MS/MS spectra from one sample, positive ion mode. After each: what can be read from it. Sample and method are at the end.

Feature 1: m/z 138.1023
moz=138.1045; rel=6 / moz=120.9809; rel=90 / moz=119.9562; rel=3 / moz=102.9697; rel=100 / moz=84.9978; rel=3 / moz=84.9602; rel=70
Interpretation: Ion C7H12N3+, likely [M+H]+ of C7H11N3; structure open. Much of the strong signal is not assigned to this ion. Eluted at 598 s.

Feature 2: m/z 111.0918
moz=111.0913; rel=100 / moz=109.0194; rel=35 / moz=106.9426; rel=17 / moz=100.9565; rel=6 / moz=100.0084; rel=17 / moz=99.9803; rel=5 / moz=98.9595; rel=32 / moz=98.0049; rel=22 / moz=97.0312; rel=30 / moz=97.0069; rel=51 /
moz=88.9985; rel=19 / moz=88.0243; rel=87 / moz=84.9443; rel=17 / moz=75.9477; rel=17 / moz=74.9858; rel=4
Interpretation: Ion formula probably C6H11N2+. This scan alone may not settle the call. Much of the strong signal is not assigned to this ion. Eluted at 598 s.

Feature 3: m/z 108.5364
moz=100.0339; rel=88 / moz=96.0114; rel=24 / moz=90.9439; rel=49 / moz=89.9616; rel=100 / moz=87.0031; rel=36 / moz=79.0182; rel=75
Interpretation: Reads as inorganic or metal-containing ion. This scan alone may not settle the call. Estimated probability 0.77. Eluted at 601 s.

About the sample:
Source: Homo sapiens
Instrument: maXis
Material: facial skin swab
Method: C18 reverse phase, ESI positive, maXis
Clinical group: healthy
Extract: ethanol-water 1:1
Title: Shiseido skin samples
